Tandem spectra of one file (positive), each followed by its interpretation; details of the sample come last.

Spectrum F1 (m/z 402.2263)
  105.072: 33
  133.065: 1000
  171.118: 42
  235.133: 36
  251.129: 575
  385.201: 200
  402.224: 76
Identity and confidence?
Tentative composition C23H32NO5+. Estimated probability 0.67. Retention 0.9 min.
Peak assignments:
385.201: C23H29O5+
251.129: C14H19O4+
171.118: C13H15+
133.065: C9H9O+

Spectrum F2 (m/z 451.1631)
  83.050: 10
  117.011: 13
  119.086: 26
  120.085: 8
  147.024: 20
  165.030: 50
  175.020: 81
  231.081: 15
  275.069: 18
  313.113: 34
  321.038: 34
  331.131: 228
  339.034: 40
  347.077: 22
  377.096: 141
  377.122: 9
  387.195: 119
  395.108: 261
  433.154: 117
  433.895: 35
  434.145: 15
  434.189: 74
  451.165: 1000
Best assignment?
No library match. Formula: undetermined. Mass differences fit H2O to 433.154. Small ions: 119.086 C9H11+. Retention 0.9 min.

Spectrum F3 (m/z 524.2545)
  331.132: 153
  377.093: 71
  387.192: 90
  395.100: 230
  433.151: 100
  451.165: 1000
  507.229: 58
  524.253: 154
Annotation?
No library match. Formula: undetermined. Retention 0.9 min.

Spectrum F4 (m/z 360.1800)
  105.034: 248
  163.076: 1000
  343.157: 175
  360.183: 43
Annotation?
Tentatively Di(propylene glycol) dibenzoate, CC(COCC(C)OC(=O)c1ccccc1)OC(=O)c1ccccc1 or a related isomer (C20H22O5, [M+NH4]+). Estimated probability 0.58. Retention 0.9 min.
Peak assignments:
360.183: C20H26NO5+ (precursor)
343.157: C20H23O5+
163.076: C10H11O2+
105.034: C7H5O+
Candidates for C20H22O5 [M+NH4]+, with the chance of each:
Di(propylene glycol) dibenzoate, CC(COCC(C)OC(=O)c1ccccc1)OC(=O)c1ccccc1: 0.40
3-(3-benzoyloxypropoxy)propyl benzoate, O=C(OCCCOCCCOC(=O)c1ccccc1)c1ccccc1: 0.08
2-(2-benzoyloxypropoxy)propyl benzoate, CC(COC(=O)c1ccccc1)OCC(C)OC(=O)c1ccccc1: 0.04
2-(1-benzoyloxypropan-2-yloxy)propyl benzoate, CC(COC(=O)c1ccccc1)OC(C)COC(=O)c1ccccc1: 0.03
none of these: 0.45

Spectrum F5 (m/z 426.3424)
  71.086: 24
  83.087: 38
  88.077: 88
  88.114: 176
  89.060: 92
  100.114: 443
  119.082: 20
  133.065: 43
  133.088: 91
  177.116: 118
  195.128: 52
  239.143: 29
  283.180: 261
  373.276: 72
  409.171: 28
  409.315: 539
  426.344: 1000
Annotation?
Tentative composition C21H48NO7+. This scan alone may not settle the call. Retention 1.0 min.

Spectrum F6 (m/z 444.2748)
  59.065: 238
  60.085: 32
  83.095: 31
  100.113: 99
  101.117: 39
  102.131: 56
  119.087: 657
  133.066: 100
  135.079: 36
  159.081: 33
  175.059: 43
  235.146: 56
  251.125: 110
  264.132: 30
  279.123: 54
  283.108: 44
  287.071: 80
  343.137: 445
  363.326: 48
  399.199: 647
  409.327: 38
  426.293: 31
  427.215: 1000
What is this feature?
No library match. Formula: undetermined. Small ions: 119.087 C9H11+, 100.113 C6H14N+. Retention 1.0 min.

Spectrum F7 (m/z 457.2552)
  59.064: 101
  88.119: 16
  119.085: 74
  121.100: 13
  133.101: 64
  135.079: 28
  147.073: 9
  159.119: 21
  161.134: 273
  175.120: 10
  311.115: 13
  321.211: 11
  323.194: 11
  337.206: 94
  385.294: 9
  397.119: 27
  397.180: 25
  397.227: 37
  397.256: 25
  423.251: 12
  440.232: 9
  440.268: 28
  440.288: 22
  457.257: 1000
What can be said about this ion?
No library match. Formula: undetermined. Small ions: 161.134 C12H17+, 133.101 C10H13+. Retention 1.0 min.

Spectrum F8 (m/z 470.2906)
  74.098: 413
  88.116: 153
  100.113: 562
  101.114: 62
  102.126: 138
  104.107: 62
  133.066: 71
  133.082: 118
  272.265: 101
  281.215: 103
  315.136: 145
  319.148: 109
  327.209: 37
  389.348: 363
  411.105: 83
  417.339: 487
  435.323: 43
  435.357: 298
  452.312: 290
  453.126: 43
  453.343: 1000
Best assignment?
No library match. Formula: undetermined. Small ions: 104.107 C5H14NO+, 100.113 C6H14N+, 74.098 C4H12N+. Retention 1.0 min.

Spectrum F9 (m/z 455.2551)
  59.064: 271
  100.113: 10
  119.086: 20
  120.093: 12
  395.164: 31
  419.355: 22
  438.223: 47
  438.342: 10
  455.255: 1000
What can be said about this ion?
Tentative composition C26H35N2O5+. Another ion of the same compound would help confirm this. Retention 1.0 min.

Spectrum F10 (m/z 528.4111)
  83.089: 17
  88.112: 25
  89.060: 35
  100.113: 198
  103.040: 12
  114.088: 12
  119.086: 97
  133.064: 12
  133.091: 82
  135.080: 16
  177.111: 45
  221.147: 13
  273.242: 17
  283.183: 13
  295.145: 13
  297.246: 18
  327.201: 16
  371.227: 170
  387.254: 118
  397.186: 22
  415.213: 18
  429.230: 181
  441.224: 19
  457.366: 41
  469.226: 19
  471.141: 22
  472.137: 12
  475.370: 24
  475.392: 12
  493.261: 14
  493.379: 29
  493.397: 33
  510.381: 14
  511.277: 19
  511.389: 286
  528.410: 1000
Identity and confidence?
Tentative composition C26H58NO9+. This scan alone may not settle the call. Retention 1.0 min.

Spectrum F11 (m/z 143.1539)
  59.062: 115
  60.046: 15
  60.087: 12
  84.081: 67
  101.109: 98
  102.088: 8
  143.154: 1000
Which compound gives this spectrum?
Tentative composition C8H19N2+. This scan alone may not settle the call. Retention 1.0 min.

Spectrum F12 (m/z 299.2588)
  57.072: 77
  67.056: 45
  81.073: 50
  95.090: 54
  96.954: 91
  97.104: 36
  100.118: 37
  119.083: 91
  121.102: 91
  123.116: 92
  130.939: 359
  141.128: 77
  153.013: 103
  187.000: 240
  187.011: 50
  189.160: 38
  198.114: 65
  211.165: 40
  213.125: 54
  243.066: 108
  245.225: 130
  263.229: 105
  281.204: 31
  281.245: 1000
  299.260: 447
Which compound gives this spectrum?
The ion is C18H35O3+. This scan alone may not settle the call. Retention 1.0 min.

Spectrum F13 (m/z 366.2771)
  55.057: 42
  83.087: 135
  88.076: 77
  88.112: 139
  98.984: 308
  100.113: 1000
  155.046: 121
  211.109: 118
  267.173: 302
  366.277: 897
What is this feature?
Tentative composition C18H41NO4P+. Likely class: Organic phosphoric acids and derivatives. Estimated probability 0.69. Retention 1.1 min.
Peak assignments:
366.277: C18H41NO4P+ (precursor)
267.173: C12H28O4P+
211.109: C8H20O4P+
100.113: C6H14N+
98.984: H4O4P+
88.112: C5H14N+
88.076: C4H10NO+
83.087: C6H11+

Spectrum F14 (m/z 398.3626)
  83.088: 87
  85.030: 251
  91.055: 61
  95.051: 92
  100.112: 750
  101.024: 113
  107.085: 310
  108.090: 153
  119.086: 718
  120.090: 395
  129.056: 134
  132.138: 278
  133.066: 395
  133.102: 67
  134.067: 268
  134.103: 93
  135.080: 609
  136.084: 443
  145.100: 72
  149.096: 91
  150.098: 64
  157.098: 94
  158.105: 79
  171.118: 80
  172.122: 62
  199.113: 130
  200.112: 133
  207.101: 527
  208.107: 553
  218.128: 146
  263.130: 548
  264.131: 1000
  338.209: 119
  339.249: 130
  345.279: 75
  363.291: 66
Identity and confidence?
The ion is C24H48NO3+. This scan alone may not settle the call. Retention 1.1 min.

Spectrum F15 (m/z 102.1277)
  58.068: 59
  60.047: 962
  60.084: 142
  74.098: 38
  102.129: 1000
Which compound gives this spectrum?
Tentative composition C6H16N+. Retention 1.1 min.

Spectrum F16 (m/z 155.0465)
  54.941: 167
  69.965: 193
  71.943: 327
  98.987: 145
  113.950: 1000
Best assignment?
Likely inorganic or metal-containing ion. Estimated probability 0.80. Retention 1.1 min.

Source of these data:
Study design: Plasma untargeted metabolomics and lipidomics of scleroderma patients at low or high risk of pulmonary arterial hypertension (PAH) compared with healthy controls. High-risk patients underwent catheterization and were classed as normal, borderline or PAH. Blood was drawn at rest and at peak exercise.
Run type: pooled QC
Method: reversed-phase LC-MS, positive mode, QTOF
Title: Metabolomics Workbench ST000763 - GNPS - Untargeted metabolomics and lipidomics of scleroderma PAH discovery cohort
